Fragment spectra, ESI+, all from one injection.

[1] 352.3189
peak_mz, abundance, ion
57.0699, 25, C4H9+
67.0540, 51, C5H7+
69.0696, 17, C5H9+
71.0851, 13, C5H11+
81.0694, 83, C6H9+
83.0850, 20, C6H11+
95.0850, 88, C7H11+
97.1006, 16, C7H13+
109.1006, 60, C8H13+
121.1005, 11, C9H13+
123.1161, 37, C9H15+
127.1110, 12, C8H15O+
135.1160, 8, C10H15+
137.1317, 17, C10H17+
141.1266, 12, C9H17O+
317.2822, 13, C22H37O+ loss of H2O + NH3
335.2924, 100, C22H39O2+ loss of NH3
352.3193, 25, C22H42NO2+ (precursor)
ID: A weak lead: FA 22:3, C22H38O2, [M+NH4]+. Estimated probability 0.51. Observed at 10.8 min.

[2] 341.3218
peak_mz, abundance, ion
55.0543, 23, C4H7+
57.0699, 77, C4H9+
67.0540, 12, C5H7+
69.0696, 88, C5H9+
71.0852, 64, C5H11+
81.0696, 24, C6H9+
83.0851, 81, C6H11+
85.1007, 45, C6H13+
93.0693, 12, 
95.0849, 22, C7H11+
97.1007, 100, C7H13+
109.1005, 13, C8H13+
111.1163, 79, C8H15+
121.1005, 15, 
125.1319, 33, C9H17+
135.1163, 11, 
291.2307, 21, 
327.2515, 17, 
ID: Best ion formula, uncertain: C22H45S+. Estimated probability 0.63. Observed at 10.9 min.
Structure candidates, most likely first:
  1-ethylsulfanyl-3,7,11,15-tetramethylhexadec-2-ene, CCSCC=C(C)CCCC(C)CCCC(C)CCCC(C)C as [M+H]+, p=0.21
  CC(=CC[S+](C)C)CCCC(C)CCCC(C)CCCC(C)C as [M]+, p=0.07
  something else, p=0.72

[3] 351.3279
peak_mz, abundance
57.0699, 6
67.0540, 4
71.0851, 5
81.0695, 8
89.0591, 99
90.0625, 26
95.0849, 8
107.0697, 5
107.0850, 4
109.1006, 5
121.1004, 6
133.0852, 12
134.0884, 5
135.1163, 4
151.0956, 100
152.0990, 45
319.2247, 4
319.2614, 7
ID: Tentatively 2-[2-(2-tridecoxyethoxy)ethoxy]ethanol, CCCCCCCCCCCCCOCCOCCOCCO or a related isomer (C19H40O4, [M+NH4]+). Likely class: Organooxygen compounds. What was isolated is the M+1 isotope of that ion. Estimated probability 0.51. Observed at 10.9 min.

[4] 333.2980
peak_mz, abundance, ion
57.0699, 6, C4H9+
71.0852, 7, C5H11+
81.0695, 2, 
85.1006, 4, C6H13+
89.0592, 100, 
95.0850, 2, 
107.0697, 5, C4H11O3+
133.0852, 13, 
151.0957, 62, C6H15O4+ loss of C13H26
ID: Tentatively 2-[2-(2-tridecoxyethoxy)ethoxy]ethanol, CCCCCCCCCCCCCOCCOCCOCCO or a related isomer (C19H40O4, [M+H]+). Likely class: Organooxygen compounds. Estimated probability 0.69. Observed at 10.9 min.
Structure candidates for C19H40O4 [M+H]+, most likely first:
  2-[2-(2-tridecoxyethoxy)ethoxy]ethanol, CCCCCCCCCCCCCOCCOCCOCCO, p=0.69
  something else, p=0.31

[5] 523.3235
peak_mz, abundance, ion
81.0694, 18, C6H9+
83.0485, 16, C5H7O+
95.0848, 14, C7H11+
107.0847, 11, C8H11+
109.1005, 25, C8H13+
119.0850, 10, C9H11+
121.1003, 11, C9H13+
127.0751, 14, C7H11O2+
149.0956, 14, C10H13O+
155.0693, 11, C8H11O3+
184.0724, 18, C9H12O4+•
299.1968, 15, 
365.2091, 12, 
383.2192, 10, 
427.2809, 15, C27H39O4+ loss of C2H8O4
437.2667, 40, C28H37O4+ loss of CH10O4
455.2761, 100, C28H39O5+ loss of CH8O3
473.2881, 30, C28H41O6+ loss of CH6O2
ID: Ion C29H47O8+, likely [M+H]+ of C29H46O8; structure open. Estimated probability 0.86. Observed at 10.9 min.

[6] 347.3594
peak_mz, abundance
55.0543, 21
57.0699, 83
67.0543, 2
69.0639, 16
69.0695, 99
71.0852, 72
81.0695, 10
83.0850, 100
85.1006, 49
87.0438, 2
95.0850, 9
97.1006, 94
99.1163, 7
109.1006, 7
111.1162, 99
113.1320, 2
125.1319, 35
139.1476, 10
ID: Fragments with one fitting formula: 139.1476 C10H19+, 125.1319 C9H17+, 111.1162 C8H15+, 109.1006 C8H13+, 99.1163 C7H15+, 97.1006 C7H13+, 95.0850 C7H11+, 85.1006 C6H13+, 83.0850 C6H11+, 81.0695 C6H9+, 71.0852 C5H11+, 69.0695 C5H9+, 57.0699 C4H9+, 55.0543 C4H7+. Observed at 10.9 min.

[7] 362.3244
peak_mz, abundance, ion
57.0698, 28, C4H9+
69.0695, 47, C5H9+
81.0694, 47, C6H9+
83.0850, 51, C6H11+
95.0850, 55, C7H11+
97.1006, 53, C7H13+
109.1007, 42, C8H13+
111.1162, 26, C8H15+
119.0848, 24, C9H11+
133.1008, 25, C10H13+
135.1158, 23, C10H15+
137.0952, 32, C9H13O+
147.1161, 20, C11H15+
245.2250, 67, C18H29+ loss of C2H15NO4
263.2355, 85, C18H31O+ loss of C2H13NO3
295.2627, 32, 
327.2881, 59, C20H39O3+ loss of H2O + NH3
344.2570, 100, 
ID: Ion C20H44NO4+, likely [M+NH4]+ of C20H40O4; structure open. Likely class: Fatty Acyls. Estimated probability 0.99. Observed at 10.9 min.

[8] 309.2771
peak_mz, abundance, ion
57.0699, 52, C4H9+
67.0540, 30, C5H7+
69.0695, 55, C5H9+
71.0851, 34, C5H11+
81.0694, 45, C6H9+
83.0850, 57, C6H11+
93.0694, 32, C7H9+
95.0849, 50, C7H11+
97.1006, 47, C7H13+
107.0849, 33, C8H11+
109.1006, 46, C8H13+
123.1160, 30, C9H15+ loss of C11H22O2
133.1004, 45, C10H13+ loss of C10H24O2
147.1160, 29, C11H15+ loss of C9H22O2
151.1109, 30, C10H15O+ loss of C10H22O
161.1314, 35, C12H17+ loss of C8H20O2
259.2042, 40, 
277.2147, 100, 
ID: Composition C20H37O2+; not identified further. Likely class: Fatty Acyls. Estimated probability 1.00. Observed at 10.9 min.

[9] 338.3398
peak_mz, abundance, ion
57.0699, 35, C4H9+
69.0696, 44, C5H9+
71.0852, 27, C5H11+
81.0694, 30, C6H9+
83.0850, 52, C6H11+
85.1006, 16, C6H13+
95.0850, 36, C7H11+
97.1006, 47, C7H13+
100.0751, 16, C5H10NO+
109.1005, 27, C8H13+
111.1162, 24, C8H15+
114.0907, 19, C6H12NO+
121.1005, 20, C9H13+
135.1161, 24, C10H15+
149.1318, 18, C11H17+ loss of C11H27NO
303.3029, 29, C22H39+ loss of H2O + NH3
321.3133, 34, C22H41O+ loss of NH3
338.3396, 100, C22H44NO+ (precursor)
ID: Ion C22H44NO+, likely [M+H]+ of C22H43NO; structure open. Likely class: Fatty Acyls. Estimated probability 0.95. Observed at 10.9 min.

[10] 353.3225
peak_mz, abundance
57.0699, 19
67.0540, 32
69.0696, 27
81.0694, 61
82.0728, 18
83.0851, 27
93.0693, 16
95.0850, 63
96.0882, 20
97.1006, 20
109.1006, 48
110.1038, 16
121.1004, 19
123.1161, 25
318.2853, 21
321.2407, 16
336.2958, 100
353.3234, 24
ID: Best ion formula, uncertain: C22H42NO2+. What was isolated is the M+1 isotope of that ion. Estimated probability 0.57. Observed at 10.9 min.

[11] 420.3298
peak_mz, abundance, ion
57.0699, 4, C4H9+
71.0852, 5, C5H11+
81.0694, 2, 
83.0850, 3, 
89.0592, 2, 
97.1006, 6, C7H13+
107.0848, 3, 
109.1007, 3, 
125.0954, 13, C8H13O+
135.0795, 2, 
153.0898, 2, 
171.1370, 21, C10H19O2+
203.1266, 8, C10H19O4+
215.1265, 8, C11H19O4+
229.1421, 100, C12H21O4+ loss of C10H25NO2
259.1526, 35, 
ID: Tentatively Bis(2-butoxyethyl) decanedioate, CCCCOCCOC(=O)CCCCCCCCC(=O)OCCOCCCC or a related isomer (C22H42O6, [M+NH4]+). Likely class: Fatty Acyls. Estimated probability 0.61. Observed at 10.9 min.

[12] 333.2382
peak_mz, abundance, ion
57.0699, 12, C4H9+
59.0491, 5, C3H7O+
69.0697, 3, C5H9+
71.0851, 12, C5H11+
81.0693, 2, C6H9+
85.1006, 10, C6H13+
89.0592, 29, 
95.0849, 3, C7H11+
97.1005, 2, C7H13+
109.1008, 3, C8H13+
121.1005, 3, C9H13+
133.0851, 4, 
135.1159, 2, C10H15+ loss of C9H19NaO3
151.0957, 16, 
249.1846, 2, 
301.2140, 3, 
305.2457, 3, 
333.2385, 100, C19H34NaO3+ (precursor)
ID: A weak lead: FA 18:2;O methyl ester, C19H34O3, [M+Na]+. Another ion of the same compound would help confirm this. Estimated probability 0.63. Observed at 10.9 min.

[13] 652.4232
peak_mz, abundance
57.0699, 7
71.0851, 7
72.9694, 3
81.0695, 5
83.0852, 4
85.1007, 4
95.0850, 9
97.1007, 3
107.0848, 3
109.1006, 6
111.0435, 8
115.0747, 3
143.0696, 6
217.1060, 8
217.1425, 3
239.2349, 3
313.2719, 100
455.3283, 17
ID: Formula candidates: C32H62NO12+ (86% of fragment height). Top candidate: [M+NH4]+ of C32H58O12. Assuming C32H62NO12+: fragments: 313.2719 C19H37O3+, 217.1060 C10H17O5+, 143.0696 C7H11O3+, 111.0435 C6H7O2+, 109.1006 C8H13+, 95.0850 C7H11+, 81.0695 C6H9+, 71.0851 C5H11+, 57.0699 C4H9+. Observed at 11.0 min.

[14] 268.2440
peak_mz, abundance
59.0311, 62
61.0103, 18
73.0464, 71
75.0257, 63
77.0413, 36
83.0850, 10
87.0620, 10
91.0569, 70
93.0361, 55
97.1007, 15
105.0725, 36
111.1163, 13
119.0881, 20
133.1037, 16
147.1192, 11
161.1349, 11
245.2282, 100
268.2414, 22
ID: No annotation. Observed at 11.0 min.

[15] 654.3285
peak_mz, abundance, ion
57.0699, 10, C4H9+
83.0488, 5, C5H7O+
147.1160, 8, C11H15+
239.0448, 5, C11H12O4P+
337.0218, 30, C11H15O8P2+
393.0837, 22, C15H23O8P2+
469.1159, 12, C21H27O8P2+ loss of C12H27N
525.1775, 39, C25H35O8P2+ loss of C8H19N
581.2397, 100, C29H43O8P2+ loss of C4H11N
637.3019, 99, C33H51O8P2+ loss of NH3
ID: Tentatively CC(C)(C)c1ccc(OP2(=O)OCC3(CO2)COP(=O)(Oc2ccc(C(C)(C)C)cc2C(C)(C)C)OC3)c(C(C)(C)C)c1 (C33H50O8P2, [M+NH4]+). Likely class: Organic phosphoric acids and derivatives. Estimated probability 0.66. Observed at 11.0 min.
Structure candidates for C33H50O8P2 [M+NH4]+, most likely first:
  CC(C)(C)c1ccc(OP2(=O)OCC3(CO2)COP(=O)(Oc2ccc(C(C)(C)C)cc2C(C)(C)C)OC3)c(C(C)(C)C)c1, p=0.66
  something else, p=0.34

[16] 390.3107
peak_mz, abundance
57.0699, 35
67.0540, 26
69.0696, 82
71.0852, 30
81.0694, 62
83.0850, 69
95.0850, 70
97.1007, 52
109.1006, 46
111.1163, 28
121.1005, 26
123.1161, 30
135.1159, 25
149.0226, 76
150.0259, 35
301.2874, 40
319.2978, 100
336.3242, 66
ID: Fragments with one fitting formula: 135.1159 C10H15+, 123.1161 C9H15+, 121.1005 C9H13+, 111.1163 C8H15+, 109.1006 C8H13+, 97.1007 C7H13+, 95.0850 C7H11+, 83.0850 C6H11+, 81.0694 C6H9+, 71.0852 C5H11+, 69.0696 C5H9+, 67.0540 C5H7+, 57.0699 C4H9+. Observed at 11.0 min.

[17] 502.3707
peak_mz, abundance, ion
57.0699, 39, C4H9+
67.0540, 46, C5H7+
69.0695, 49, C5H9+
71.8997, 68, 
81.0694, 89, C6H9+
83.0851, 54, C6H11+
93.0694, 45, C7H9+
95.0850, 100, C7H11+
107.0848, 54, C8H11+
109.1006, 87, C8H13+
121.1004, 58, C9H13+
127.0745, 39, C7H11O2+
135.1160, 60, C10H15+
213.1105, 38, C11H17O4+
227.1259, 46, C12H19O4+
251.1997, 49, C16H27O2+
279.2304, 62, C18H31O2+
311.2559, 48, C19H35O3+ loss of C8H17NO4
ID: Best ion formula, uncertain: C27H52NO7+. Observed at 11.0 min.

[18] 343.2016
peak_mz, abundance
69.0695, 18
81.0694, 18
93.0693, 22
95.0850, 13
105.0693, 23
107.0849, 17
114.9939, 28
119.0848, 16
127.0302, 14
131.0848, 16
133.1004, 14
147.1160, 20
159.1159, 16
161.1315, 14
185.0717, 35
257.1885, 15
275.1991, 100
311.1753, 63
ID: Precursor loses CH4O to 311.1753. Fragments with one fitting formula: 161.1315 C12H17+, 159.1159 C12H15+, 147.1160 C11H15+, 133.1004 C10H13+, 131.0848 C10H11+, 119.0848 C9H11+, 107.0849 C8H11+, 105.0693 C8H9+, 95.0850 C7H11+, 93.0693 C7H9+, 81.0694 C6H9+, 69.0695 C5H9+. Formula candidates: C18H32O4P+ (100% of fragment height). Observed at 11.0 min.

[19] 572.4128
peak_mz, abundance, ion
69.0695, 10, C5H9+
81.0695, 14, C6H9+
83.0851, 11, C6H11+
93.0694, 8, C7H9+
95.0850, 13, C7H11+
97.1006, 8, C7H13+
111.1162, 9, C8H15+
121.1005, 33, C9H13+
135.1161, 18, C10H15+
139.1109, 18, C9H15O+
163.1106, 20, C11H15O+
181.1214, 11, C11H17O2+
185.1162, 7, C10H17O3+
227.1263, 19, C12H19O4+
245.1369, 59, C12H21O5+
301.1629, 44, C15H25O6+
311.2562, 100, C19H35O3+
537.3756, 79, C31H53O7+ loss of H2O + NH3
ID: Best ion formula, uncertain: C31H58NO8+. Observed at 11.0 min.

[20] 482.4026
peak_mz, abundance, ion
57.0699, 9, C4H9+
71.0852, 10, C5H11+
81.0695, 5, C6H9+
83.0850, 5, C6H11+
85.1007, 6, C6H13+
89.0592, 100, 
95.0850, 4, 
97.1007, 4, C7H13+
107.0849, 4, 
109.1007, 6, C8H13+
133.0853, 60, 
172.1322, 4, C9H18NO2+
177.1113, 20, 
195.1218, 4, 
239.1466, 4, 
283.1738, 55, C12H27O7+ loss of C13H29N
422.2943, 19, 
465.3761, 6, C25H53O7+ loss of NH3
ID: Ion C25H56NO7+, likely [M+NH4]+ of C25H52O7; structure open. Estimated probability 0.83. Observed at 11.1 min.
Structure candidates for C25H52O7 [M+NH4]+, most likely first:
  CCCCCCCCCCCCCOCCOCCOCCOCCOCCOCCO, p=0.13
  CCCCCCCCCCCC(C)OCCOCCOCCOCCOCCOCCO (in silico), p=0.07
  something else, p=0.80

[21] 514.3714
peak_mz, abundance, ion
67.0540, 9, C5H7+
69.0696, 12, C5H9+
79.0538, 11, C6H7+
81.0695, 33, C6H9+
83.0850, 14, C6H11+
95.0850, 38, C7H11+
105.0693, 10, C8H9+
109.1006, 11, C8H13+
121.1005, 10, C9H13+
123.0797, 100, C8H11O+
135.1161, 10, C10H15+
141.0902, 26, C8H13O2+
151.0745, 30, C9H11O2+
169.0851, 16, C9H13O3+
187.0954, 36, C9H15O4+
243.1214, 73, C12H19O5+
311.2563, 83, C19H35O3+
479.3341, 88, C28H47O6+ loss of H2O + NH3
ID: Best ion formula, uncertain: C28H52NO7+. Observed at 11.1 min.

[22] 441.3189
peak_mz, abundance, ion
55.0543, 12, C4H7+
57.0699, 14, C4H9+
67.0540, 20, C5H7+
69.0696, 33, C5H9+
81.0695, 33, C6H9+
83.0850, 33, C6H11+
95.0850, 43, C7H11+
97.1007, 30, C7H13+
109.1006, 28, C8H13+
111.1161, 12, C8H15+
117.0538, 10, C5H9O3+
121.1006, 23, C9H13+
123.1160, 11, C9H15+
135.1160, 22, C10H15+
159.0643, 100, C7H11O4+
247.2405, 12, C18H31+ loss of C7H14O6
265.2512, 35, C18H33O+ loss of C7H12O5
381.2978, 81, C23H41O4+ loss of C2H4O2
ID: Ion C25H45O6+, likely [M+H]+ of C25H44O6; structure open. Likely class: Glycerolipids. Estimated probability 0.98. Observed at 11.1 min.

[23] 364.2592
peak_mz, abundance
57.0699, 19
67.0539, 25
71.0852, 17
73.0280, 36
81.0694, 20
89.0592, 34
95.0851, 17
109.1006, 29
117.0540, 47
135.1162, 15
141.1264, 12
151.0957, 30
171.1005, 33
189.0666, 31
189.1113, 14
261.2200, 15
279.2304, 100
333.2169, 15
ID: Precursor loses CH5N to 333.2169. Fragments with one fitting formula: 171.1005 C9H15O3+, 151.0957 C6H15O4+, 141.1264 C9H17O+, 135.1162 C10H15+, 117.0540 C5H9O3+, 109.1006 C8H13+, 95.0851 C7H11+, 89.0592 C4H9O2+, 81.0694 C6H9+, 73.0280 C3H5O2+, 71.0852 C5H11+, 67.0539 C5H7+, 57.0699 C4H9+. Formula candidates: C18H39NO4P+ (100% of fragment height). Observed at 11.1 min.

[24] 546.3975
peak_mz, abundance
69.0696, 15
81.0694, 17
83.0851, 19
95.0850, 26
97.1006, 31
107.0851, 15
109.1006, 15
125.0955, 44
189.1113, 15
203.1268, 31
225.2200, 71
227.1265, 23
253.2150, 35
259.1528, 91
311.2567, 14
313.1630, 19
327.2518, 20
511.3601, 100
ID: Precursor loses H2O + NH3 to 511.3601. Formula candidates: C29H56NO8+ (96% of fragment height). Assuming C29H56NO8+: assigned ions: 511.3601 C29H51O7+, 327.2518 C19H35O4+, 311.2567 C19H35O3+, 259.1528 C13H23O5+, 253.2150 C16H29O2+, 227.1265 C12H19O4+, 225.2200 C15H29O+, 203.1268 C10H19O4+, 189.1113 C9H17O4+, 125.0955 C8H13O+, 109.1006 C8H13+, 107.0851 C8H11+, 97.1006 C7H13+, 95.0850 C7H11+, 83.0851 C6H11+, 81.0694 C6H9+, 69.0696 C5H9+. Observed at 11.1 min.

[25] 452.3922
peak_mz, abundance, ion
57.0699, 5, C4H9+
69.0696, 2, 
71.0852, 5, C5H11+
85.1007, 3, 
89.0592, 100, 
133.0852, 67, 
149.0225, 4, 
151.0957, 6, C6H15O4+
177.1112, 11, 
195.1216, 5, C8H19O5+
239.1475, 84, C10H23O6+
ID: Likely CCCCCCCCCCCCCCOCCOCCOCCOCCOCCO or a close isomer (C24H50O6, [M+NH4]+). Likely class: Organooxygen compounds. Estimated probability 0.75. Observed at 11.1 min.
Structure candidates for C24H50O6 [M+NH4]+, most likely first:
  CCCCCCCCCCCCCCOCCOCCOCCOCCOCCO, p=0.75
  something else, p=0.25

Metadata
Listed for the study as a whole: environmental samples, Synechococcus
Instrument: Q Exactive Plus
Preparation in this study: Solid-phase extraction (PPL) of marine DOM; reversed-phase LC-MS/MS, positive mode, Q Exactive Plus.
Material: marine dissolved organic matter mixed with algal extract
Method: positive mode MS2, Q Exactive Plus
Dataset: DOM Inter-Laboratory-LCMS-2021-Lab030
Tags: DOM, Interlab study
